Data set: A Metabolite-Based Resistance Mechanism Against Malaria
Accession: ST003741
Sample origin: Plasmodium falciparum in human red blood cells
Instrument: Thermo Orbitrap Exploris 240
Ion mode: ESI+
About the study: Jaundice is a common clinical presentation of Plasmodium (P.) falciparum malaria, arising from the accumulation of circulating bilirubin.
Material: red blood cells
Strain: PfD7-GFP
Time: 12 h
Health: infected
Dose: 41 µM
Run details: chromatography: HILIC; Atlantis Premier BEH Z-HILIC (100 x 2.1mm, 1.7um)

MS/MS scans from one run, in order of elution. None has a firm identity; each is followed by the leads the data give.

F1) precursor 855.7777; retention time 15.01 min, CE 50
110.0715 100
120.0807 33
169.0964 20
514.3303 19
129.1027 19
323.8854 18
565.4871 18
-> Fragments with one fitting formula: 120.0807 C8H10N+, 110.0715 C5H8N3+.

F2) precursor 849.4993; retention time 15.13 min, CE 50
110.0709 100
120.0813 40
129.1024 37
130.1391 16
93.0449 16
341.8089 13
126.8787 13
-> Fragments with one fitting formula: 129.1024 C6H13N2O+, 110.0709 C5H8N3+, 93.0449 C5H5N2+. The spectrum may be mixed.

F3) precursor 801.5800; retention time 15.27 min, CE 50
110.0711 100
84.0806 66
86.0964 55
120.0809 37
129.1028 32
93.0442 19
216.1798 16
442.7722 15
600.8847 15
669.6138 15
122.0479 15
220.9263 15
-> Fragments with one fitting formula: 120.0809 C8H10N+, 110.0711 C5H8N3+, 93.0442 C5H5N2+, 86.0964 C5H12N+, 84.0806 C5H10N+.

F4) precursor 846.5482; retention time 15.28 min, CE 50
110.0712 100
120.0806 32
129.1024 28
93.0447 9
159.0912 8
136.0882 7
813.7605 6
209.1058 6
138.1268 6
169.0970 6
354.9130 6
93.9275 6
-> Fragments with one fitting formula: 169.0970 C8H13N2O2+, 159.0912 C10H11N2+, 129.1024 C6H13N2O+, 120.0806 C8H10N+, 110.0712 C5H8N3+, 93.0447 C5H5N2+. The spectrum may be mixed.

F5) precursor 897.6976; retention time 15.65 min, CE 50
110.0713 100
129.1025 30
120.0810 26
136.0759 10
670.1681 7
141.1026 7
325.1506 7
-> Fragments with one fitting formula: 136.0759 C8H10NO+, 129.1025 C6H13N2O+, 120.0810 C8H10N+, 110.0713 C5H8N3+.

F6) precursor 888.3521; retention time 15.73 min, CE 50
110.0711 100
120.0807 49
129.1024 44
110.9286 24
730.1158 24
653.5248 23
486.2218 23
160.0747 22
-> Fragments with one fitting formula: 129.1024 C6H13N2O+, 120.0807 C8H10N+, 110.0711 C5H8N3+. The spectrum may be mixed.

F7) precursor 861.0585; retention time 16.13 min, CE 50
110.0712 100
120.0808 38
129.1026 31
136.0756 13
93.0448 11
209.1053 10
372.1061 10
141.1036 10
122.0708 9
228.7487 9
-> Fragments with one fitting formula: 136.0756 C8H10NO+, 129.1026 C6H13N2O+, 122.0708 C6H8N3+, 120.0808 C8H10N+, 110.0712 C5H8N3+, 93.0448 C5H5N2+. The spectrum may be mixed.

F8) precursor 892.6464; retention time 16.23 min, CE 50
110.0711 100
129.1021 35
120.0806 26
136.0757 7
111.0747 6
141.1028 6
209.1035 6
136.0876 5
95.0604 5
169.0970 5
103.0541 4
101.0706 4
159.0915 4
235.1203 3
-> Fragments with one fitting formula: 136.0757 C8H10NO+, 129.1021 C6H13N2O+, 120.0806 C8H10N+, 110.0711 C5H8N3+, 95.0604 C5H7N2+.

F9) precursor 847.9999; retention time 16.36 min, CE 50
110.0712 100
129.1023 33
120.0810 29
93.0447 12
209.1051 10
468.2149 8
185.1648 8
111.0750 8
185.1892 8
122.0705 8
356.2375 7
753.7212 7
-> Fragments with one fitting formula: 129.1023 C6H13N2O+, 120.0810 C8H10N+, 110.0712 C5H8N3+, 93.0447 C5H5N2+. The spectrum may be mixed.

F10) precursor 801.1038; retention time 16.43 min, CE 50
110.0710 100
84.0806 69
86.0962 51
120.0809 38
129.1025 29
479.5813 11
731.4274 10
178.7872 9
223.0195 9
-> Fragments with one fitting formula: 129.1025 C6H13N2O+, 120.0809 C8H10N+, 110.0710 C5H8N3+, 86.0962 C5H12N+, 84.0806 C5H10N+. The spectrum may be mixed.

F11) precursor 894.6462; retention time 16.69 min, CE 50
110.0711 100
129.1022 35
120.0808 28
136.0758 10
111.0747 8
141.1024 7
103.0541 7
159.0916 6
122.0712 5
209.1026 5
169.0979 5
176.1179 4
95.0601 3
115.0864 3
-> Fragments with one fitting formula: 159.0916 C10H11N2+, 141.1024 C7H13N2O+, 136.0758 C8H10NO+, 129.1022 C6H13N2O+, 122.0712 C6H8N3+, 120.0808 C8H10N+, 110.0711 C5H8N3+, 103.0541 C8H7+. The spectrum may be mixed.

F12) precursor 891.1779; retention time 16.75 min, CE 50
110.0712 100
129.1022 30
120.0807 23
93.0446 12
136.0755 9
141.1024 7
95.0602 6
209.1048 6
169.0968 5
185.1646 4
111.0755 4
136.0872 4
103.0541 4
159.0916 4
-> Fragments with one fitting formula: 141.1024 C7H13N2O+, 136.0755 C8H10NO+, 129.1022 C6H13N2O+, 120.0807 C8H10N+, 110.0712 C5H8N3+, 95.0602 C5H7N2+, 93.0446 C5H5N2+. The spectrum may be mixed.

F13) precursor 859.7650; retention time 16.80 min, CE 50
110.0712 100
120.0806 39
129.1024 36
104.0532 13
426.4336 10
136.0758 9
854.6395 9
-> Fragments with one fitting formula: 136.0758 C8H10NO+, 129.1024 C6H13N2O+, 120.0806 C8H10N+, 110.0712 C5H8N3+.

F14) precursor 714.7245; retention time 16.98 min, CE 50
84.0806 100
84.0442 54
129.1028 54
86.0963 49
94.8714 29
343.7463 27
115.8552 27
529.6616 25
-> Fragments with one fitting formula: 86.0963 C5H12N+, 84.0806 C5H10N+, 84.0442 C4H6NO+. The spectrum may be mixed.

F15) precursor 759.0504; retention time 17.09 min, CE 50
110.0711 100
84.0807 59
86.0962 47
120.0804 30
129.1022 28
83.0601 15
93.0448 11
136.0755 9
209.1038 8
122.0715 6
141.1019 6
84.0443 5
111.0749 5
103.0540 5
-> Fragments with one fitting formula: 141.1019 C7H13N2O+, 136.0755 C8H10NO+, 129.1022 C6H13N2O+, 122.0715 C6H8N3+, 120.0804 C8H10N+, 110.0711 C5H8N3+, 93.0448 C5H5N2+, 86.0962 C5H12N+, 84.0807 C5H10N+, 84.0443 C4H6NO+, 83.0601 C4H7N2+. The spectrum may be mixed.

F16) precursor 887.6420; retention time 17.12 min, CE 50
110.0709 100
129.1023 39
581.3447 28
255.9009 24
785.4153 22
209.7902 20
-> Fragments with one fitting formula: 129.1023 C6H13N2O+, 110.0709 C5H8N3+. The spectrum may be mixed.

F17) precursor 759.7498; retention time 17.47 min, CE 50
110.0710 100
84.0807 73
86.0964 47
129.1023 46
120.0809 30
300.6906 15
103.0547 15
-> Fragments with one fitting formula: 129.1023 C6H13N2O+, 120.0809 C8H10N+, 110.0710 C5H8N3+, 86.0964 C5H12N+, 84.0807 C5H10N+.

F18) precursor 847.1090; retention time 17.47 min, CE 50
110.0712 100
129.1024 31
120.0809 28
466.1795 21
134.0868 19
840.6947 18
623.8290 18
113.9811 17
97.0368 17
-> Fragments with one fitting formula: 129.1024 C6H13N2O+, 120.0809 C8H10N+, 110.0712 C5H8N3+.

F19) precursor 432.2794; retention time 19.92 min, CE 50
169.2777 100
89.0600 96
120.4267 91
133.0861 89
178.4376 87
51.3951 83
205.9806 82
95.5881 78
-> Best ion formula, uncertain: C18H42NO10+. Some main peaks are unassigned, so the spectrum may be mixed.
